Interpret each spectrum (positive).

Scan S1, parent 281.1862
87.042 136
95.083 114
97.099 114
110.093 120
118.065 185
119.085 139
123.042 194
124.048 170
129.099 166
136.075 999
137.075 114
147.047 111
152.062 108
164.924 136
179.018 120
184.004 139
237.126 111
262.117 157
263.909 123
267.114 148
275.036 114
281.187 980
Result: Fragments with one fitting formula: 136.075 C8H10NO+, 119.085 C9H11+. Commonly read as 136.075 (tyrosine immonium), though other structures fit. Observed at 1.1 min.

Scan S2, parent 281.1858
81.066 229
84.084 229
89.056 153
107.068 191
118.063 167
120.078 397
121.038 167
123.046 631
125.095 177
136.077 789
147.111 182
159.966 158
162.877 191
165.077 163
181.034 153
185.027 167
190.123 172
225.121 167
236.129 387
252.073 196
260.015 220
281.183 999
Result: Mass differences fit C4H8 to 225.121. Fragment formulas: 225.121 C11H17N2O3+, 147.111 C6H15N2O2+, 125.095 C8H13O+. Ion formula probably C15H25N2O3+. Observed at 1.2 min.

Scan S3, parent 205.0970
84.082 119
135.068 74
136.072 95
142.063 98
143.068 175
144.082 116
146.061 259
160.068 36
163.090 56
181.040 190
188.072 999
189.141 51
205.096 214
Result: The ion is C11H13N2O2+. A better scan would help confirm this. Observed at 1.1 min.

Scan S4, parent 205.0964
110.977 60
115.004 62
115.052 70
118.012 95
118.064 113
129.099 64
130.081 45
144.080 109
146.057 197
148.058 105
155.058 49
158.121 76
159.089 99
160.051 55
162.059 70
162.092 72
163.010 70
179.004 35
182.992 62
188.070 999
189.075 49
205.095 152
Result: Assigned ions: 188.070 C11H10NO2+, 118.064 C8H8N+. [M+H]+ of C11H12N2O2, probably Tryptophan, NC(Cc1c[nH]c2ccccc12)C(=O)O. Likely class: Indoles and derivatives. Observed at 1.1 min.
Chance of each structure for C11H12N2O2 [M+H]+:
85% Tryptophan, NC(Cc1c[nH]c2ccccc12)C(=O)O
15% not listed

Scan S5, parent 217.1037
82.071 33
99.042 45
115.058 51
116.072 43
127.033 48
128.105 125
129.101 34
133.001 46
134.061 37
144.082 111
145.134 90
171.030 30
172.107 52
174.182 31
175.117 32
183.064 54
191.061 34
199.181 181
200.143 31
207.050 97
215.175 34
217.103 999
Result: Fragments with one fitting formula: 172.107 C7H14N3O2+. Observed at 1.1 min.

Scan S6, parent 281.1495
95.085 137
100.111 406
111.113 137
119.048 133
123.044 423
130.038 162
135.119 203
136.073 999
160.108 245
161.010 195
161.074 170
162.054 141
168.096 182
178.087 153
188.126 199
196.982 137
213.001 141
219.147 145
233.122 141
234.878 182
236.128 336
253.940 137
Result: Mass differences fit CH3NO to 236.128. Ion formula probably C14H21N2O4+. A better scan would help confirm this. Observed at 1.1 min.

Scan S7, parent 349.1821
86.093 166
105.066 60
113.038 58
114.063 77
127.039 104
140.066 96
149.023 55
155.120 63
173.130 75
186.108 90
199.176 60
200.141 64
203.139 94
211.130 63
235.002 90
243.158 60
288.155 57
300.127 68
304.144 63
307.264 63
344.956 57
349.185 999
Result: Fragments with one fitting formula: 127.039 C6H7O3+, 113.038 C9H5+. Observed at 1.2 min.

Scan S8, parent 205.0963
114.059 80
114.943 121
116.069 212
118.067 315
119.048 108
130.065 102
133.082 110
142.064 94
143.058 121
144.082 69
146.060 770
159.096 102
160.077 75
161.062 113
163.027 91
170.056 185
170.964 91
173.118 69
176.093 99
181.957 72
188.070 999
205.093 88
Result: Mass differences fit NH3 to 188.070. Assigned ions: 188.070 C11H10NO2+, 146.060 C9H8NO+, 119.048 C8H7O+. Likely formula C11H12N2O2 ([M+H]+, ion C11H13N2O2+). Observed at 1.1 min.
Chance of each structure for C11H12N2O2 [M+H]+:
26% 2-(1H-indol-3-ylmethylamino)acetic acid, O=C(O)CNCc1c[nH]c2ccccc12
19% Tryptophan, NC(Cc1c[nH]c2ccccc12)C(=O)O
55% not listed

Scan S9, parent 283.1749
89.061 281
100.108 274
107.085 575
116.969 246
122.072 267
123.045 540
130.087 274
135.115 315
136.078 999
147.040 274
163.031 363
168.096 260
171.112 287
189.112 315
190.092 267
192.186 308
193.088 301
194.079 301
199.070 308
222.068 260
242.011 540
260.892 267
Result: The ion is C12H27O7+. A better scan would help confirm this. Some main peaks are unassigned, so the spectrum may be mixed. Observed at 1.1 min.

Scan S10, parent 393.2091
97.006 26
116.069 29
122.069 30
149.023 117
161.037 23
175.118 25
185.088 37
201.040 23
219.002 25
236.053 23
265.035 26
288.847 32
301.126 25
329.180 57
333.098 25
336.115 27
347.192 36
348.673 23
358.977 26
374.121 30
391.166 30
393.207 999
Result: Ion formula probably C16H34NaO9+. Another ion of the same compound would help confirm this. Observed at 1.2 min.

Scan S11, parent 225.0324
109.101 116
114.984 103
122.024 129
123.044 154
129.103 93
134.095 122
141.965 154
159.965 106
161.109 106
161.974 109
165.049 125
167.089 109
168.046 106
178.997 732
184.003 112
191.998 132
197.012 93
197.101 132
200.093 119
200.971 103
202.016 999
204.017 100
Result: Not annotated. Observed at 1.2 min.

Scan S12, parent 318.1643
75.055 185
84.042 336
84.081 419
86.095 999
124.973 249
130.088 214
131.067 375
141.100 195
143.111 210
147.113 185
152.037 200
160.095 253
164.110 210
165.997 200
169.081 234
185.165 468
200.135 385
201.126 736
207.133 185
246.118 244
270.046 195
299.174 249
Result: Fragments with one fitting formula: 84.081 C5H10N+, 75.055 C2H7N2O+. Commonly read as 84.081 (lysine or pipecolate immonium), though other structures fit. Observed at 1.0 min.

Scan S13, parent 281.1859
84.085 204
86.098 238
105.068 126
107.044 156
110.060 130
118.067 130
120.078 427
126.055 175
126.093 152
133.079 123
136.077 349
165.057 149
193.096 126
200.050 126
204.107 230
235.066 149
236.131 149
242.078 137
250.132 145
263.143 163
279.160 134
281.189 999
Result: Fragments with one fitting formula: 126.055 C6H8NO2+, 110.060 C6H8NO+. Observed at 1.1 min.

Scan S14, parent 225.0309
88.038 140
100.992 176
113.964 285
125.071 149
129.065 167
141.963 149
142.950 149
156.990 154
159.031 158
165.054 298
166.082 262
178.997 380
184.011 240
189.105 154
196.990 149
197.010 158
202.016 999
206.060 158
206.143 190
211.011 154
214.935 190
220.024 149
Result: No confident match or formula. Observed at 1.1 min.

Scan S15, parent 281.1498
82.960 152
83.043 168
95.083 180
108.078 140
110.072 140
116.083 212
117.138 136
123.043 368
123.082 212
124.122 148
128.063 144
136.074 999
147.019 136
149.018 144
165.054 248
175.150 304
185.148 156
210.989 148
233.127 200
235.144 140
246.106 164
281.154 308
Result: Mass differences fit CH2O2 to 235.144. Main product ions: 233.127 C13H17N2O2+, 165.054 C9H9O3+, 136.074 C8H10NO+, 123.043 C7H7O2+. Likely formula C14H20N2O4 ([M+H]+, ion C14H21N2O4+). Observed at 1.1 min.

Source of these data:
Source: Homo sapiens
Acquired on: maXis
Preparation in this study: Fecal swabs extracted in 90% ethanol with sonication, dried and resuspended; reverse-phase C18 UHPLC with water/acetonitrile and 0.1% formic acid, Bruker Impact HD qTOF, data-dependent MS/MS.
Extract: 90% ethanol
Material: feces (swab extract)
Dataset: AMG 500 09202016
